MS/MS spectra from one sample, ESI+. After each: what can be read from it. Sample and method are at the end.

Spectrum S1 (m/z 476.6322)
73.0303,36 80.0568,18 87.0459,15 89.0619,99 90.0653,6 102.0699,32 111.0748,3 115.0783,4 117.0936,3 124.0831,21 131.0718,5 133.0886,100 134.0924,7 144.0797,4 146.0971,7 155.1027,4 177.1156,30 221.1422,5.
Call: By mass alone: 87.0459 C4H7O2+, 73.0303 C3H5O2+. No confident formula. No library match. RT = 4.7 min

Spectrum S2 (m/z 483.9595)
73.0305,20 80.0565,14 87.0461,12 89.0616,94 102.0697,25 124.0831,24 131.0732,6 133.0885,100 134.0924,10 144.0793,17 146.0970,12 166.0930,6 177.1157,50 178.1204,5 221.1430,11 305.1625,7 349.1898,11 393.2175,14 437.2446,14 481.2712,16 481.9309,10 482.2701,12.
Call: By mass alone: 89.0616 C4H9O2+, 87.0461 C4H7O2+. No confident formula. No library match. RT = 4.8 min

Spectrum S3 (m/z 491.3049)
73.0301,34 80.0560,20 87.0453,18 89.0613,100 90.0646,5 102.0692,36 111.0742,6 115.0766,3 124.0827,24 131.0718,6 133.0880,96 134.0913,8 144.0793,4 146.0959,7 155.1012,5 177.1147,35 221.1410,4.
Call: By mass alone: 89.0613 C4H9O2+, 87.0453 C4H7O2+, 73.0301 C3H5O2+. No confident formula. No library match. RT = 4.8 min

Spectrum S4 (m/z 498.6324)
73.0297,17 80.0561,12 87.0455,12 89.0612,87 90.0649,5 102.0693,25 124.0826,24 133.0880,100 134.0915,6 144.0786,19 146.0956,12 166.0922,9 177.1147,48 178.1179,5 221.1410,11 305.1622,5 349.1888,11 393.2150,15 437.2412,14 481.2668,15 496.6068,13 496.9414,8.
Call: By mass alone: 89.0612 C4H9O2+, 87.0455 C4H7O2+, 73.0297 C3H5O2+. No confident formula. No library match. RT = 4.8 min

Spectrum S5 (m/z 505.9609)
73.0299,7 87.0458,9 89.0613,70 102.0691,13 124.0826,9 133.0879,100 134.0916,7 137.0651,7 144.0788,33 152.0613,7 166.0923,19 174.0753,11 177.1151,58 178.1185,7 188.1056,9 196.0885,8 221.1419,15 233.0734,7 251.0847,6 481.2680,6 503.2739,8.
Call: By mass alone: 89.0613 C4H9O2+, 87.0458 C4H7O2+, 73.0299 C3H5O2+. No confident formula. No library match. RT = 4.8 min

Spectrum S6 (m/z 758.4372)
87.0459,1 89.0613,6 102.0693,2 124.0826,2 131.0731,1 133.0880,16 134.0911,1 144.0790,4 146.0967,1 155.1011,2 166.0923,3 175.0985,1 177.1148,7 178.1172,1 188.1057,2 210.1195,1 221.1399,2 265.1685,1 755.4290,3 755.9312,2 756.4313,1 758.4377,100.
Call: By mass alone: 89.0613 C4H9O2+, 87.0459 C4H7O2+. No confident formula. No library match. RT = 4.8 min

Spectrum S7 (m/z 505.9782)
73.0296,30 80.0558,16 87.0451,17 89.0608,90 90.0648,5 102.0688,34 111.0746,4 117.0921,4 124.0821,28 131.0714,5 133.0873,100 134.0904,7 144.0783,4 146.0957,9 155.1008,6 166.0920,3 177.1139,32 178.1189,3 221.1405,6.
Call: By mass alone: 89.0608 C4H9O2+, 87.0451 C4H7O2+, 73.0296 C3H5O2+. No confident formula. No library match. RT = 4.8 min

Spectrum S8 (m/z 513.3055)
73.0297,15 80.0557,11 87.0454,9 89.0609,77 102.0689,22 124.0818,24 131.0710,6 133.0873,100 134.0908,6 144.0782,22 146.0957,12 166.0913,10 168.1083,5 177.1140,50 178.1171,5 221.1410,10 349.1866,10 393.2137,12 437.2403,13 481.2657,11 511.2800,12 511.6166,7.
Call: By mass alone: 89.0609 C4H9O2+, 87.0454 C4H7O2+, 73.0297 C3H5O2+. No confident formula. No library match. RT = 4.8 min

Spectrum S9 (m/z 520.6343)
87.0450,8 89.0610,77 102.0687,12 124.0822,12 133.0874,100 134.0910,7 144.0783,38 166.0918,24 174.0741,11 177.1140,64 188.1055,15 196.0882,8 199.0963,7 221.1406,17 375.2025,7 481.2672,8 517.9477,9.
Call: By mass alone: 89.0610 C4H9O2+, 87.0450 C4H7O2+. No confident formula. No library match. RT = 4.8 min

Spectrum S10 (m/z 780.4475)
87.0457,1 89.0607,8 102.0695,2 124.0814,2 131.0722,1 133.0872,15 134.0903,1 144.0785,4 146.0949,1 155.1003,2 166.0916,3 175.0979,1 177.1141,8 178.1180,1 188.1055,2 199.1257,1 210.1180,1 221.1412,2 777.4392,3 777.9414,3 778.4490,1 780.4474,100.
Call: By mass alone: 89.0607 C4H9O2+, 87.0457 C4H7O2+. No confident formula. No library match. RT = 4.8 min

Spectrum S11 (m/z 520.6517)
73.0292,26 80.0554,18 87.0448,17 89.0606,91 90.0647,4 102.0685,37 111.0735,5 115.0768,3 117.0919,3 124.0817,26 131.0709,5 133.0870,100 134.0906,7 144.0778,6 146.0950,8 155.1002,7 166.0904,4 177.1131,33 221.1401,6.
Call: By mass alone: 89.0606 C4H9O2+, 87.0448 C4H7O2+, 73.0292 C3H5O2+. No confident formula. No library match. RT = 4.8 min

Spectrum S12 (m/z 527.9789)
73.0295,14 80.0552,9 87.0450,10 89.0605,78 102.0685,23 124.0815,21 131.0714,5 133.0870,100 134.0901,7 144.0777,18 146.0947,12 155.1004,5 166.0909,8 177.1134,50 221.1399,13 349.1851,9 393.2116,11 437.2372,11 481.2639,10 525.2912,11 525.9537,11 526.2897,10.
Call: By mass alone: 89.0605 C4H9O2+, 87.0450 C4H7O2+, 73.0295 C3H5O2+. No confident formula. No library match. RT = 4.8 min

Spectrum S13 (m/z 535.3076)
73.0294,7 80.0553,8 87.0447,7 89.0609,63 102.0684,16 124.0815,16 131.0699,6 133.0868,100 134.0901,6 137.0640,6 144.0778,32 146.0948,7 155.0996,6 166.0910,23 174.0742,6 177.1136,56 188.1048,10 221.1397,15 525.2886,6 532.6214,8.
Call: By mass alone: 89.0609 C4H9O2+, 87.0447 C4H7O2+, 73.0294 C3H5O2+. No confident formula. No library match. RT = 4.8 min

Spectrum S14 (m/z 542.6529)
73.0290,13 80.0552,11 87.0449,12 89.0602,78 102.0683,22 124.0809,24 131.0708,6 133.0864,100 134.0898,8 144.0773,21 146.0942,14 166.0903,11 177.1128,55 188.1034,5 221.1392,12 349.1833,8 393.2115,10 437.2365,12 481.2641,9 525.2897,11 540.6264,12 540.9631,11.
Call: By mass alone: 89.0602 C4H9O2+, 87.0449 C4H7O2+, 73.0290 C3H5O2+. No confident formula. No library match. RT = 4.9 min

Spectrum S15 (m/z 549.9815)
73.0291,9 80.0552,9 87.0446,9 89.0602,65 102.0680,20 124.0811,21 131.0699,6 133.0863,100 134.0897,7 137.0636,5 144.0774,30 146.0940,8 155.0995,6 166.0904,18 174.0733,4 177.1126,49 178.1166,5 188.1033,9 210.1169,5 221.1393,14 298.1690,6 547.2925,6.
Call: By mass alone: 89.0602 C4H9O2+, 87.0446 C4H7O2+, 73.0291 C3H5O2+. No confident formula. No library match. RT = 4.9 min

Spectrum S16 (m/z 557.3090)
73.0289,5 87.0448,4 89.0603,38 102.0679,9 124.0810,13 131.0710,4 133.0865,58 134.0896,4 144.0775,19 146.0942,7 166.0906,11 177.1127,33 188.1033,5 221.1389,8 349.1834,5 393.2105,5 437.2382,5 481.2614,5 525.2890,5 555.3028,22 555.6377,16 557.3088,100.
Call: By mass alone: 89.0603 C4H9O2+, 87.0448 C4H7O2+, 73.0289 C3H5O2+. No confident formula. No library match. RT = 4.9 min

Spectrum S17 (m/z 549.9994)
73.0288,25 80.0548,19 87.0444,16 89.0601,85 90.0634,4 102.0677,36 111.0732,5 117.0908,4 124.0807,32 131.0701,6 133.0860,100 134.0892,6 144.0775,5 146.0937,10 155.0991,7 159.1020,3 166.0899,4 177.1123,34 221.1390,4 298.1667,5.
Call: By mass alone: 89.0601 C4H9O2+, 87.0444 C4H7O2+, 73.0288 C3H5O2+. No confident formula. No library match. RT = 4.9 min

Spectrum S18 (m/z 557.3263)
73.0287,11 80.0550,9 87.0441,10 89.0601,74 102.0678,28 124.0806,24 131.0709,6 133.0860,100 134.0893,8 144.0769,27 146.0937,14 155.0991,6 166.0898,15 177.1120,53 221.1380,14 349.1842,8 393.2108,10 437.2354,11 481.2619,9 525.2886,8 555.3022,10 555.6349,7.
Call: By mass alone: 89.0601 C4H9O2+, 87.0441 C4H7O2+, 73.0287 C3H5O2+. No confident formula. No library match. RT = 4.9 min

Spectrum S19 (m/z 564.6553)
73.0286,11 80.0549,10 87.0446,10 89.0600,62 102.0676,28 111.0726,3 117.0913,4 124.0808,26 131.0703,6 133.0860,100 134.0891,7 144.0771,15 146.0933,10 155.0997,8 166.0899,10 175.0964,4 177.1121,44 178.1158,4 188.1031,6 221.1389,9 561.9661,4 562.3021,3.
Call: By mass alone: 89.0600 C4H9O2+, 87.0446 C4H7O2+, 73.0286 C3H5O2+. No confident formula. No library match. RT = 4.9 min

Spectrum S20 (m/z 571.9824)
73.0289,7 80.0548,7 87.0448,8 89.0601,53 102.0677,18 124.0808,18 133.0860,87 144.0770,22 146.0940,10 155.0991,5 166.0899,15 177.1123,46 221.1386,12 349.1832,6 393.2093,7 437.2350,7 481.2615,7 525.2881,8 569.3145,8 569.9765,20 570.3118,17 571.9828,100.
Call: By mass alone: 89.0601 C4H9O2+, 87.0448 C4H7O2+, 73.0289 C3H5O2+. No confident formula. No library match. RT = 4.9 min

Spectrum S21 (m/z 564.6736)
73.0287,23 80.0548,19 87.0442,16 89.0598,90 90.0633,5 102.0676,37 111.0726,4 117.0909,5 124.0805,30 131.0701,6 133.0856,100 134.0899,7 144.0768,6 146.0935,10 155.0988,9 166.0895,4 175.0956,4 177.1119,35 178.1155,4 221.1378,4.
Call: By mass alone: 89.0598 C4H9O2+, 87.0442 C4H7O2+, 73.0287 C3H5O2+. No confident formula. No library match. RT = 4.9 min

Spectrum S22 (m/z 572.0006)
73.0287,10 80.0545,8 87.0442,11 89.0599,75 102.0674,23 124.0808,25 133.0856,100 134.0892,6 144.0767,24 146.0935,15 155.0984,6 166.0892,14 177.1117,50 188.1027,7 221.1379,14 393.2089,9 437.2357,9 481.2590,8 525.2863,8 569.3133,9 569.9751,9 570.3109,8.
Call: By mass alone: 89.0599 C4H9O2+, 87.0442 C4H7O2+, 73.0287 C3H5O2+. No confident formula. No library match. RT = 4.9 min

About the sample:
Organism: Homo sapiens
Mass spectrometer: maXis
Preparation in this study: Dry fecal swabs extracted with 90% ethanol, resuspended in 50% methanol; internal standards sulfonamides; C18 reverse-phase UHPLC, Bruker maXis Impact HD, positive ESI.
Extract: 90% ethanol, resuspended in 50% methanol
Method: C18 RP-UHPLC, positive ESI, Bruker maXis Impact HD
Material: feces (swab extract)
Dataset: feeding study
Accession: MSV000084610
